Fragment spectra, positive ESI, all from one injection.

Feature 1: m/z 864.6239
* 57.0704	15 (C4H9+)
* 71.0858	10 (C5H11+)
* 73.0652	8 (C4H9O+)
* 85.1013	10 (C6H13+)
* 87.0442	11 (C4H7O2+)
* 89.0598	100 (C4H9O2+)
* 110.1361	5
* 133.0860	48 (C6H13O3+)
* 217.8982	6
* 234.9765	6
* 367.2438	7 (C28H31+)
Assignment: Ion C42H90NO16+, likely [M+NH4]+ of C42H86O16; structure open. Likely class: Organooxygen compounds. Retention 7.0 min.
Candidates for C42H86O16 [M+NH4]+, with the chance of each: CCCCCCCCCCCCOCCOCCOCCOCCOCCOCCOCCOCCOCCOCCOCCOCCOCCOCCOCCO (0.30); none of these (0.70)

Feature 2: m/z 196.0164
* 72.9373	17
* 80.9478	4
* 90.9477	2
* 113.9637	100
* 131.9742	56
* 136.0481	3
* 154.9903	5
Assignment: Reads as inorganic or metal-containing ion. Retention 8.3 min.

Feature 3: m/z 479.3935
* 57.0704	33 (C4H9+)
* 71.0859	26 (C5H11+)
* 85.1014	23 (C6H13+)
* 89.0598	100
* 111.1074	3
* 133.0858	35
* 177.1120	5
* 187.1290	3
* 259.2956	4
* 283.1781	4
* 294.8940	4
* 427.3824	4
Assignment: [M+H]+ of C26H54O7; a weak lead is 3,6,9,12,15,18-Hexaoxadotriacontan-1-ol, CCCCCCCCCCCCCCOCCOCCOCCOCCOCCOCCO or something close to it. Likely class: Organooxygen compounds. Retention 7.9 min.
Candidates for C26H54O7 [M+H]+, with the chance of each: 3,6,9,12,15,18-Hexaoxadotriacontan-1-ol, CCCCCCCCCCCCCCOCCOCCOCCOCCOCCOCCO (0.66); none of these (0.34)

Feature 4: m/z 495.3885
* 57.0703	37 (C4H9+)
* 59.9932	2
* 71.0859	24 (C5H11+)
* 85.1013	22 (C6H13+)
* 87.0445	4
* 89.0598	100 (C4H9O2+)
* 94.9262	3
* 97.1013	4 (C7H13+)
* 100.0804	3
* 117.0906	3
* 133.0859	45 (C6H13O3+)
* 177.1119	11 (C8H17O4+)
* 258.9343	3
* 293.9268	3
* 316.8852	4
Assignment: [M+H]+ of C26H54O8; a weak lead is Dodecylheptaglycol, CCCCCCCCCCCCOCCOCCOCCOCCOCCOCCOCCO or something close to it. Likely class: Organooxygen compounds. Retention 7.1 min.
Candidates for C26H54O8 [M+H]+, with the chance of each: Dodecylheptaglycol, CCCCCCCCCCCCOCCOCCOCCOCCOCCOCCOCCO (0.50); none of these (0.50)

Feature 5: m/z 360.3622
* 58.0656	11 (C3H8N+)
* 91.0540	47 (C7H7+)
* 91.9737	7
* 98.0226	6
* 116.0819	5
* 268.2993	31 (C18H38N+ (C7H8 lost))
* 272.0940	6
* 360.3621	100 (precursor)
Assignment: [M]+ of C25H46N; a weak lead is Cetalkonium, CCCCCCCCCCCCCCCC[N+](C)(C)Cc1ccccc1 or something close to it. Likely class: Benzene and substituted derivatives. Retention 7.9 min.
Candidates for C25H46N [M]+, with the chance of each: Cetalkonium, CCCCCCCCCCCCCCCC[N+](C)(C)Cc1ccccc1 (0.63); none of these (0.37)

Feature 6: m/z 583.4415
* 57.0704	27 (C4H9+)
* 71.0859	18 (C5H11+)
* 85.1011	12 (C6H13+)
* 87.0447	5 (C4H7O2+)
* 89.0597	100 (C4H9O2+)
* 117.0910	5 (C6H13O2+)
* 133.0860	50 (C6H13O3+)
* 177.1130	8 (C8H17O4+)
* 328.8730	5
* 530.0943	5
* 555.4238	6
* 580.8073	6
Assignment: Likely Polidocanol, CCCCCCCCCCCCOCCOCCOCCOCCOCCOCCOCCOCCOCCO or a close isomer (C30H62O10, [M+H]+). Likely class: Organooxygen compounds. Retention 7.1 min.
Candidates for C30H62O10 [M+H]+, with the chance of each: Polidocanol, CCCCCCCCCCCCOCCOCCOCCOCCOCCOCCOCCOCCOCCO (0.86); none of these (0.14)

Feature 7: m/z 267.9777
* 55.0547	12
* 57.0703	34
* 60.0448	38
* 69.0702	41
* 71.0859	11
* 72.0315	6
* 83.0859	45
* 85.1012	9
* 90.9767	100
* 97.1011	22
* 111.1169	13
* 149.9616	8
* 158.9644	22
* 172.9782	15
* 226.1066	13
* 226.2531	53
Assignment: Low-mass fragments fit 60.0448 C2H6NO+, 57.0703 C4H9+, 55.0547 C4H7+. Retention 11.8 min.

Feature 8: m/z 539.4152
* 56.8933	5
* 57.0704	30 (C4H9+)
* 71.0859	13 (C5H11+)
* 73.0653	9 (C4H9O+)
* 85.1012	8 (C6H13+)
* 89.0598	100 (C4H9O2+)
* 109.9123	6
* 133.0858	41 (C6H13O3+)
* 199.9180	7
* 209.9458	6
Assignment: Likely Octaethylene glycol monododecyl ether, CCCCCCCCCCCCOCCOCCOCCOCCOCCOCCOCCOCCO or a close isomer (C28H58O9, [M+H]+). Likely class: Organooxygen compounds. Retention 7.1 min.
Candidates for C28H58O9 [M+H]+, with the chance of each: Octaethylene glycol monododecyl ether, CCCCCCCCCCCCOCCOCCOCCOCCOCCOCCOCCOCCO (0.71); none of these (0.29)

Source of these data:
Species: Homo sapiens
Mass spectrometer: Q Exactive
Sample: time: 12:00 h; material: saliva; extract: 80% methanol
Study: SEED - Saliva Dataset
Keywords: saliva, human, SEED
